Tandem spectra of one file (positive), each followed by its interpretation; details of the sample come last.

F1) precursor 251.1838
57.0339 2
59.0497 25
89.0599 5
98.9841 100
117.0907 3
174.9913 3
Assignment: The ion is C12H27O5+. Some main peaks are unassigned, so the spectrum may be mixed. Elutes at 18.8 min.

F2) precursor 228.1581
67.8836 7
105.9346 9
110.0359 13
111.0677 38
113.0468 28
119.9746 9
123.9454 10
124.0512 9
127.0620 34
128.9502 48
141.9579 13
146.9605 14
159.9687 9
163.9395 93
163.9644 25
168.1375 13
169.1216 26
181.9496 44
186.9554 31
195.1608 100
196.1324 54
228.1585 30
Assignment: Tentative composition C12H22NO3+. Elutes at 18.8 min.

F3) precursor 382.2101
57.0703 2
177.0656 4 C9H9N2O2+
201.0649 42 C11H9N2O2+ loss of C11H19NO
203.0442 38 C10H7N2O3+ loss of C12H21N
206.1530 2
215.0805 9 C12H11N2O2+ loss of C10H17NO
221.0548 17
228.1120 3
243.0756 3
254.0913 3 C14H12N3O2+ loss of C8H16O
255.0994 3
256.1067 7 C14H14N3O2+ loss of C8H14O
313.1892 14 C19H25N2O2+ loss of C3H3NO
339.1924 15 C20H25N3O2+•
340.1997 8
341.1836 8
350.1842 4 C21H24N3O2+ loss of CH4O
354.2157 76 C21H28N3O2+ loss of CO
364.1997 10 C22H26N3O2+ loss of H2O
365.1824 5
367.1879 3
382.2105 100 C22H28N3O3+ precursor
Assignment: Tentative composition C22H28N3O3+. (p = 0.88). Elutes at 18.8 min.

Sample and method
Sample origin: Pseudovibrio ascidiaceicola
Instrument: Q Exactive Plus
Preparation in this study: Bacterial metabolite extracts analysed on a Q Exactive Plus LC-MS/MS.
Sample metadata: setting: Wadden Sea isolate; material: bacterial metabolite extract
Project: microbeMASST submission MPI Bremen
